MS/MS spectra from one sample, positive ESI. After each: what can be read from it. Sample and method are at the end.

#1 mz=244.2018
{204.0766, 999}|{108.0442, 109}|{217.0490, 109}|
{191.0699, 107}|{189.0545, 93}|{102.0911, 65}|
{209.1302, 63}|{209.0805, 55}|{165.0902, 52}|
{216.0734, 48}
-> Low-mass fragments fit 102.0911 C5H12NO+. No confident formula. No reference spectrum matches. Retention 173 s.

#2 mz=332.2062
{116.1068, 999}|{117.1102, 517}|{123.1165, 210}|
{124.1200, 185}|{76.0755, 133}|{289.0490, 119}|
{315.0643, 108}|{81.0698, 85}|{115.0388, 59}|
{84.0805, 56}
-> Ion formula probably C16H30NO6+. Retention 163 s.

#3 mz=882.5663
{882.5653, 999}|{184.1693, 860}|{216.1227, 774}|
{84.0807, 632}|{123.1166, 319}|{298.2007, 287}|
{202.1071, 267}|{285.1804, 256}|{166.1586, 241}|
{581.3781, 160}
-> Low-mass fragments fit 166.1586 C11H20N+, 123.1166 C9H15+, 84.0807 C5H10N+. No confident formula. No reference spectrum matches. Retention 180 s.

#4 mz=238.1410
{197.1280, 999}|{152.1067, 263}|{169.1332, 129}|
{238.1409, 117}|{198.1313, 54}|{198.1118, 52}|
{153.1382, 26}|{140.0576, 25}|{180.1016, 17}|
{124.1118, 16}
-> The ion is C11H21NNaO3+. Another ion of the same compound would help confirm this. Much of the strong signal is not assigned to this ion. Retention 169 s.

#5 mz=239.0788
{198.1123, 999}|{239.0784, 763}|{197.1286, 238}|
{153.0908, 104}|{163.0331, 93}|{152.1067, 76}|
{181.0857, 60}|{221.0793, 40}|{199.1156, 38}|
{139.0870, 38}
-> The ion is C12H12N2NaO2+. Another ion of the same compound would help confirm this. Much of the strong signal is not assigned to this ion. Retention 181 s.

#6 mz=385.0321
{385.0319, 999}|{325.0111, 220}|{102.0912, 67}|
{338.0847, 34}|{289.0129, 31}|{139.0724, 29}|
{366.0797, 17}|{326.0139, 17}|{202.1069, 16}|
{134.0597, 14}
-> Neutral losses: C2H4O2 to 325.0111. Ion formula probably C14H16Cl2N2NaO5+. Another ion of the same compound would help confirm this. Retention 184 s.

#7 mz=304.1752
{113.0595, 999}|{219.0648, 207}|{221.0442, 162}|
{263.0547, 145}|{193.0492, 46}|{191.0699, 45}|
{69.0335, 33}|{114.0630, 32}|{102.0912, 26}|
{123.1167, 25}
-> Fragments: 191.0699 C11H11O3+, 113.0595 C6H9O2+. Tentatively C=C(C)C(=O)OCCOCCOCCOC(=O)C(=C)C or a related isomer (C14H22O6, [M+NH4]+). Likely class: Carboxylic acids and derivatives. Retention 180 s.
Structure candidates for C14H22O6 [M+NH4]+, most likely first: C=C(C)C(=O)OCCOCCOCCOC(=O)C(=C)C 0.38; none of these 0.62

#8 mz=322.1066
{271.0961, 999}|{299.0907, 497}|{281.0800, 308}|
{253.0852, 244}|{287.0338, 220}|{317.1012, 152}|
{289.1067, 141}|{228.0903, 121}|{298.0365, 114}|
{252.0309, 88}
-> No confident formula. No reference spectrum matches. Retention 167 s.

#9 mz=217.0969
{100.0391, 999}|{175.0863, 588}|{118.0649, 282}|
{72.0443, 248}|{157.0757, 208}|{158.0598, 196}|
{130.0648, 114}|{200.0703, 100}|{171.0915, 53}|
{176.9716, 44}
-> Neutral losses: NH3 to 200.0703, C2H2O to 175.0863, C2H4O2 to 157.0757. Assigned ions: 175.0863 C10H11N2O+, 158.0598 C10H8NO+, 157.0757 C10H9N2+, 118.0649 C8H8N+, 100.0391 C4H6NO2+, 72.0443 C3H6NO+. [M+H]+ of C12H12N2O2, probably N-Acetyl-beta-oxotryptamine, CC(=O)NCC(=O)c1c[nH]c2ccccc12. Likely class: Indoles and derivatives. Retention 181 s.
Structure candidates for C12H12N2O2 [M+H]+, most likely first: N-Acetyl-beta-oxotryptamine, CC(=O)NCC(=O)c1c[nH]c2ccccc12 0.70; N-[(1S)-1-(1H-indol-3-yl)-2-oxoethyl]acetamide, CC(=O)NC(C=O)c1c[nH]c2ccccc12 0.04; none of these 0.26

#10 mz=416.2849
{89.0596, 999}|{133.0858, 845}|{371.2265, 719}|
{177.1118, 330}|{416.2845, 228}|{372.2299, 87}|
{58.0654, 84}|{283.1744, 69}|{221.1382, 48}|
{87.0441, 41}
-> Neutral losses: C2H7N to 371.2265. Main product ions: 371.2265 C16H35O9+, 283.1744 C12H27O7+, 221.1382 C10H21O5+, 177.1118 C8H17O4+, 133.0858 C6H13O3+, 89.0596 C4H9O2+. Likely formula C18H38O9 ([M+NH4]+, ion C18H42NO9+). Likely class: Organooxygen compounds. Retention 161 s.
Structure candidates for C18H38O9 [M+NH4]+, most likely first: 3,6,9,12,15,18,21,24-octaoxahexacosan-1-ol, CCOCCOCCOCCOCCOCCOCCOCCOCCO 0.41; none of these 0.59

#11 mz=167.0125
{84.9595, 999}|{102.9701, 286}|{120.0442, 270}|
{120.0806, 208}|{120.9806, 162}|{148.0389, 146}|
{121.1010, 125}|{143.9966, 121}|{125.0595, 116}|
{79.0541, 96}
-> Likely calcium adduct ion: CaC5H7N2O2+. A better scan would help confirm this. Retention 169 s.

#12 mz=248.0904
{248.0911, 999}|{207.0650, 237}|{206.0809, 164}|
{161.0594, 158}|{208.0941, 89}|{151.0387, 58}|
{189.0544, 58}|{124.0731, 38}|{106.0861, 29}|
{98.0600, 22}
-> Neutral losses: C2H2O to 206.0809. Ion formula probably C13H14NO4+. A better scan would help confirm this. Retention 172 s.

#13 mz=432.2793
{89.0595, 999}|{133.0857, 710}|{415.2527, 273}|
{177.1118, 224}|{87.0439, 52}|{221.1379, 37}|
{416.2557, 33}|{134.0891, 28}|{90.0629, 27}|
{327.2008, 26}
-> Neutral losses: NH3 to 415.2527. Fragment formulas: 415.2527 C18H39O10+, 133.0857 C6H13O3+, 89.0595 C4H9O2+. [M+NH4]+ of C18H38O10, probably Nonaethylene glycol, OCCOCCOCCOCCOCCOCCOCCOCCOCCO. Likely class: Organooxygen compounds. Retention 172 s.
Structure candidates for C18H38O10 [M+NH4]+, most likely first: Nonaethylene glycol, OCCOCCOCCOCCOCCOCCOCCOCCOCCO 0.88; none of these 0.12

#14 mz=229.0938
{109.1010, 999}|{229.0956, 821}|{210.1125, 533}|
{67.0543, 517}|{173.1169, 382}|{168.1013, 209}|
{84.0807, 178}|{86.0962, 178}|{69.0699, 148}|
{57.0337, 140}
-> Ion formula probably C11H14N2NaO2+. Another ion of the same compound would help confirm this. Retention 167 s.

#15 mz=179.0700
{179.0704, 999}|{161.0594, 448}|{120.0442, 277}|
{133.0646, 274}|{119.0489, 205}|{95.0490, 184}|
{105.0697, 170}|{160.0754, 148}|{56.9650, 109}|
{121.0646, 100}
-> Neutral losses: H2O to 161.0594, CH2O2 to 133.0646, C2H4O2 to 119.0489, C2H2O3 to 105.0697. Fragments: 161.0594 C10H9O2+, 133.0646 C9H9O+. Likely formula C10H10O3 ([M+H]+, ion C10H11O3+). Retention 171 s.

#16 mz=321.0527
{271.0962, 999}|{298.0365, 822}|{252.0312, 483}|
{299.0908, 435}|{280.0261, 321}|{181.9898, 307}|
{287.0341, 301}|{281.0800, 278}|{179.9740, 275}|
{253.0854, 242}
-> Likely iron adduct ion: FeC13H17N2O4+. A better scan would help confirm this. Retention 166 s.

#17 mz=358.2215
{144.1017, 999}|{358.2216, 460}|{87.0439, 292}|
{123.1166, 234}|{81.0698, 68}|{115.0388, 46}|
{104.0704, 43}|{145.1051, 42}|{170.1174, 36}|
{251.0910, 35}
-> Fragment formulas: 144.1017 C7H14NO2+, 123.1166 C9H15+, 87.0439 C4H7O2+. Likely formula C18H31NO6 ([M+H]+, ion C18H32NO6+). Retention 168 s.

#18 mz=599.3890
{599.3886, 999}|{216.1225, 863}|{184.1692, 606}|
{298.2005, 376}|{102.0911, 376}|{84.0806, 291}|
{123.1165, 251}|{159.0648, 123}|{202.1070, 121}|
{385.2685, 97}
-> Peaks explained: 298.2005 C16H28NO4+, 216.1225 C10H18NO4+, 184.1692 C11H22NO+, 123.1165 C9H15+, 102.0911 C5H12NO+, 84.0806 C5H10N+. Ion formula probably C31H55N2O9+. Retention 171 s.

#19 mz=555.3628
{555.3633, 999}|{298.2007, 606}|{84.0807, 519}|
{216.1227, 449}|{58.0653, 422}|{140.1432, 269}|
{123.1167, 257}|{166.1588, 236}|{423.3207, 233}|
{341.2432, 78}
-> Neutral losses: C5H8O4 to 423.3207. Main product ions: 298.2007 C16H28NO4+, 216.1227 C10H18NO4+, 84.0807 C5H10N+, 58.0653 C3H8N+. Likely formula C29H50N2O8 ([M+H]+, ion C29H51N2O8+). Retention 179 s.

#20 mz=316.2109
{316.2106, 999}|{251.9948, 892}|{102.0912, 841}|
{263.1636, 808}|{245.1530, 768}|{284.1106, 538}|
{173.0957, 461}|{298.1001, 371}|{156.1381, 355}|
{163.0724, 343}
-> The ion is C16H30NO5+. A better scan would help confirm this. Retention 185 s.

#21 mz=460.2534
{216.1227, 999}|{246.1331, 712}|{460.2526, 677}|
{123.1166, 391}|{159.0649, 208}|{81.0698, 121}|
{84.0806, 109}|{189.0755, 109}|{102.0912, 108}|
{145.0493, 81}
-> Main product ions: 246.1331 C11H20NO5+, 216.1227 C10H18NO4+, 123.1166 C9H15+. Ion formula probably C22H38NO9+. Retention 179 s.

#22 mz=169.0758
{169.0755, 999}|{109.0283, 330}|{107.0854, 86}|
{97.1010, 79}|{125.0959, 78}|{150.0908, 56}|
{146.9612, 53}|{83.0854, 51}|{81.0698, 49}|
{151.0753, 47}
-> Low-mass fragments fit 107.0854 C8H11+, 83.0854 C6H11+, 81.0698 C6H9+. No confident formula. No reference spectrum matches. Retention 162 s.

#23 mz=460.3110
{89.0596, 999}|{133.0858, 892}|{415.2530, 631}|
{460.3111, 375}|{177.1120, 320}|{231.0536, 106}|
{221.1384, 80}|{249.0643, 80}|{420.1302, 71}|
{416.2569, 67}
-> Neutral losses: C2H7N to 415.2530. Fragments: 133.0858 C6H13O3+, 89.0596 C4H9O2+. Tentatively PEG-10EO, CCOCCOCCOCCOCCOCCOCCOCCOCCOCCO (C20H42O10, [M+NH4]+). Retention 173 s.
Structure candidates for C20H42O10 [M+NH4]+, most likely first: PEG-10EO, CCOCCOCCOCCOCCOCCOCCOCCOCCOCCO 0.54; none of these 0.46

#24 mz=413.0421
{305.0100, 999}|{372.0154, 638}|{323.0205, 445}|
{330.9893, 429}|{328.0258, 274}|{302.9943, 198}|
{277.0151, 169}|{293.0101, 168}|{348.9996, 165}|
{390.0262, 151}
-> Likely iron adduct ion: FeC18H17N2O6+. Retention 176 s.

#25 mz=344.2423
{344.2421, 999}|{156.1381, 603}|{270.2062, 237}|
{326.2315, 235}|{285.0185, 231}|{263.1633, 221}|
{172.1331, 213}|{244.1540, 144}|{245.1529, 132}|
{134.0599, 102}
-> Neutral losses: H2O to 326.2315. Ion formula probably C18H34NO5+. A better scan would help confirm this. Retention 183 s.

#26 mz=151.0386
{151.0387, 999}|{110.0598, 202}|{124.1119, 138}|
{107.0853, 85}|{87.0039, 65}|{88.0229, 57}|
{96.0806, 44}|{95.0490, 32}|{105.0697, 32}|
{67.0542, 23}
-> The ion is C8H7O3+. Another ion of the same compound would help confirm this. Retention 170 s.

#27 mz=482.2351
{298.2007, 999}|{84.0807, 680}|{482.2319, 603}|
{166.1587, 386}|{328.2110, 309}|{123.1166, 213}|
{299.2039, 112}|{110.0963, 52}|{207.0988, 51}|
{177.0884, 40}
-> Low-mass fragments fit 166.1587 C11H20N+, 123.1166 C9H15+, 84.0807 C5H10N+. Ranked ion formulas (unconfirmed): C22H37NNaO9+ (score 0.21, explains 84%). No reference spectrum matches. Retention 181 s.

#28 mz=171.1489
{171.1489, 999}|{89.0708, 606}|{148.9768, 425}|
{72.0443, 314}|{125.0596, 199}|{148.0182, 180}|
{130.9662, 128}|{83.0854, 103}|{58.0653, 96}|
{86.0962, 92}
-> Fragment formulas: 89.0708 C3H9N2O+, 83.0854 C6H11+, 72.0443 C3H6NO+, 58.0653 C3H8N+. Likely formula C9H18N2O ([M+H]+, ion C9H19N2O+). Retention 180 s.

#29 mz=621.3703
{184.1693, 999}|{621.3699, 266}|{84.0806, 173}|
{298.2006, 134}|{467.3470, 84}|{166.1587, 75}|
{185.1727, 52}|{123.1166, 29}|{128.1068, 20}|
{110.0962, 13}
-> Low-mass fragments fit 166.1587 C11H20N+, 84.0806 C5H10N+. No confident formula. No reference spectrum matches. Retention 166 s.

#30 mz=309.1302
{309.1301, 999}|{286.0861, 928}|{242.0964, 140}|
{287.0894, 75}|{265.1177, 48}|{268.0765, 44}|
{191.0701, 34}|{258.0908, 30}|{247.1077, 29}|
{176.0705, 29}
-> The ion is C14H22NaO6+. Another ion of the same compound would help confirm this. Much of the strong signal is not assigned to this ion. Retention 172 s.

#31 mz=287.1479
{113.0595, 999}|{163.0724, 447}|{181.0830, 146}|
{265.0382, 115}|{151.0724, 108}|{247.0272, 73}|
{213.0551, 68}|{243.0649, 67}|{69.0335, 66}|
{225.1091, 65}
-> Tentatively C=C(C)C(=O)OCCOCCOCCOC(=O)C(=C)C (C14H22O6, [M+H]+). A better scan would help confirm this. Retention 173 s.
Structure candidates for C14H22O6 [M+H]+, most likely first: C=C(C)C(=O)OCCOCCOCCOC(=O)C(=C)C 0.62; none of these 0.38

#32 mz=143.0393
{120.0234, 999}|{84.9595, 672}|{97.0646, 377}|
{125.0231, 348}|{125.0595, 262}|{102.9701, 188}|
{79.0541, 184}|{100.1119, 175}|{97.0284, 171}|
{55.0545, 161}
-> Low-mass fragments fit 97.0646 C6H9O+, 79.0541 C6H7+. No confident formula. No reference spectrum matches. Retention 160 s.

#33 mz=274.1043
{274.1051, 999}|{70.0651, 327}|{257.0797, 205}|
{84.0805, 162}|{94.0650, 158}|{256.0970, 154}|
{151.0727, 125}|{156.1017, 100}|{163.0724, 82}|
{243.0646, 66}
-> Peaks explained: 151.0727 C7H12NaO2+, 94.0650 C6H8N+, 84.0805 C5H10N+, 70.0651 C4H8N+. Ion formula probably C13H17NNaO4+. Retention 172 s.

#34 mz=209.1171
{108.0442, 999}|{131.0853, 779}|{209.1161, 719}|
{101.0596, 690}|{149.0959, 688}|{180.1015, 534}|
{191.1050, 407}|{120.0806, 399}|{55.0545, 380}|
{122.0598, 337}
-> Neutral losses: C2H4O2 to 149.0959. Low-mass fragments fit 149.0959 C10H13O+, 131.0853 C10H11+, 101.0596 C5H9O2+. No confident formula. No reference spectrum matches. Retention 161 s.

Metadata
Species: Alternaria
Instrument: Q Exactive
Preparation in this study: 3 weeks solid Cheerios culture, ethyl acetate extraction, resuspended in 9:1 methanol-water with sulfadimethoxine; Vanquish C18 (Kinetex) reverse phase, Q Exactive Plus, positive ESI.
Run details: method: C18 reverse phase, positive ESI, Q Exactive; extract: ethyl acetate; time: 3 weeks; material: fungal culture extract
Data set: Chemical and Genetic Fungal Diversity
Accession: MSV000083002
